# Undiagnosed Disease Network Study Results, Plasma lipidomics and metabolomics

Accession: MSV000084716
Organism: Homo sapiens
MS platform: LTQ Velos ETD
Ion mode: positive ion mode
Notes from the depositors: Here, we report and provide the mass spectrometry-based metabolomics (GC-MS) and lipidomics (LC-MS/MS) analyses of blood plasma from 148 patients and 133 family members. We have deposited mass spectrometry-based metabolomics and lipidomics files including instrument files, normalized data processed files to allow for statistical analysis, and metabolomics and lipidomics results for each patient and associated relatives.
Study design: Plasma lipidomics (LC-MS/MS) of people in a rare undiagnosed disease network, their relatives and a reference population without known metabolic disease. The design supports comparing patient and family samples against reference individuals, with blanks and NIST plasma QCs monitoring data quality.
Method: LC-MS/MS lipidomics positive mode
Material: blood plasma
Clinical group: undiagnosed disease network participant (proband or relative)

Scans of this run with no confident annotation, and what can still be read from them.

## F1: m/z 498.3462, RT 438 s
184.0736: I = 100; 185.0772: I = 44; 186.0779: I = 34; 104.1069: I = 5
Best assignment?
Best ion formula, uncertain: C24H51NO7P+. Class: Glycerophospholipids. What was isolated is the M+2 isotope of that ion. (p = 0.88)

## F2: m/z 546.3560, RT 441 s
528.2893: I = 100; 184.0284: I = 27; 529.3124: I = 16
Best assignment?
The ion is C28H53NO7P+. This scan alone may not settle the call. Some main peaks are unassigned, so the spectrum may be mixed.

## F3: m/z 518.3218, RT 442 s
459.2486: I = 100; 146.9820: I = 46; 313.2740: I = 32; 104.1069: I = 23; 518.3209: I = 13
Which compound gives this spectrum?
A weak lead: LPC 16:0, C24H50NO7P, [M+Na]+. (p = 0.64).
Fragment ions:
- 518.3209 C24H50NNaO7P+ precursor
- 459.2486 C21H41NaO7P+ loss of C3H9N
- 313.2740 C19H37O3+
- 146.9820 C2H5NaO4P+
- 104.1069 C5H14NO+

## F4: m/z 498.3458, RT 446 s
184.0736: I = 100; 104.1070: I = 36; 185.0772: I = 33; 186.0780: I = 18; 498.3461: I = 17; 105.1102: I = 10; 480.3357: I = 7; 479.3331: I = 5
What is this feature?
Best ion formula, uncertain: C24H51NO7P+. What was isolated is the M+2 isotope of that ion. (p = 0.58)

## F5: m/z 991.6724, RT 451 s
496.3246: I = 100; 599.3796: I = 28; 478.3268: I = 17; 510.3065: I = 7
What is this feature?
The ion is C48H101N2O14P2+. This scan alone may not settle the call. (p = 0.96)

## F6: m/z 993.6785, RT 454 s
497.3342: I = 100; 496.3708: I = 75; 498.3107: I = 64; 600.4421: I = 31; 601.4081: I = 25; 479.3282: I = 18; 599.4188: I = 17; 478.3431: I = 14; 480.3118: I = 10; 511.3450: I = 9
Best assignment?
Best ion formula, uncertain: C48H101N2O14P2+. What was isolated is the M+2 isotope of that ion. (p = 0.64)

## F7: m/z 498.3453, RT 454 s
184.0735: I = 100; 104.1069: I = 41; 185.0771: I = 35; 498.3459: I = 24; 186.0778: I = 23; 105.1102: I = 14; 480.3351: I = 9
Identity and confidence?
Best ion formula, uncertain: C24H51NO7P+. What was isolated is the M+2 isotope of that ion. (p = 0.77)

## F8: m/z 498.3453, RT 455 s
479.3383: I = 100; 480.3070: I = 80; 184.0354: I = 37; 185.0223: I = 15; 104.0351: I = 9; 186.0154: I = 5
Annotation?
Best ion formula, uncertain: C24H51NO7P+. What was isolated is the M+2 isotope of that ion. (p = 0.64)

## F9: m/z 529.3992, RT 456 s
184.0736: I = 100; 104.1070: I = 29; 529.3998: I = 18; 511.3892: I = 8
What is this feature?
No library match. Formula candidates: C32H53N2O4+ 0.83; C25H58N2O7P+ 0.15. Top candidate: [M+H]+ of C32H52N2O4. If C32H53N2O4+: main product ions: 511.3892 C32H51N2O3+, 104.1070 C5H14NO+.

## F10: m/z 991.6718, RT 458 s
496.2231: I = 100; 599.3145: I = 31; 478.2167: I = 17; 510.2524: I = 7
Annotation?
The ion is C48H101N2O14P2+. This scan alone may not settle the call. (p = 0.97).
Fragment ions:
- 510.2524 C26H42NO5P2+

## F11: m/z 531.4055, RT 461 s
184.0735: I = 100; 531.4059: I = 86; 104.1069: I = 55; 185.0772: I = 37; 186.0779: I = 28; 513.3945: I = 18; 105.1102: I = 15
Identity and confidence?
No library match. No formula scored well. Mass differences fit H2O to 513.3945. Low-mass fragments fit 104.1069 C5H14NO+.

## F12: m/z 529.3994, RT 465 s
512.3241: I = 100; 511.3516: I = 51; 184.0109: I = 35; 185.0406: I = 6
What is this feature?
Best ion formula, uncertain: C32H53N2O4+. This scan alone may not settle the call. Some main peaks are unassigned, so the spectrum may be mixed.

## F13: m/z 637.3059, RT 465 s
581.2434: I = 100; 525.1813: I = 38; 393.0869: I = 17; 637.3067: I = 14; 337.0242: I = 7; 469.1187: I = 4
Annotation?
Best ion formula, uncertain: C33H51O8P2+. Another ion of the same compound would help confirm this. (p = 0.65).
Fragment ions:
- 637.3067 C33H51O8P2+ precursor
- 581.2434 C29H43O8P2+ loss of C4H8
- 525.1813 C25H35O8P2+
- 469.1187 C21H27O8P2+
- 393.0869 C15H23O8P2+
- 337.0242 C11H15O8P2+

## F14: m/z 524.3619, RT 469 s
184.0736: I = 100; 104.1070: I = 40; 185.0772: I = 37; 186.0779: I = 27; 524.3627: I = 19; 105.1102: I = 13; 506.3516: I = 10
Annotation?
The ion is C26H53NO7P+. Class: Glycerophospholipids. What was isolated is the M+2 isotope of that ion. (p = 0.96)

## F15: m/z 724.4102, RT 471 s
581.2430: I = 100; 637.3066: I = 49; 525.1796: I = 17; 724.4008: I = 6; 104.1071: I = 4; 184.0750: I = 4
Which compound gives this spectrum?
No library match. Formula candidates: C34H62NO15+ 0.64. Top candidate: [M+NH4]+ of C34H58O15. If C34H62NO15+: fragments: 637.3066 C29H49O15+, 581.2430 C25H41O15+, 525.1796 C21H33O15+, 184.0750 C12H10NO+.
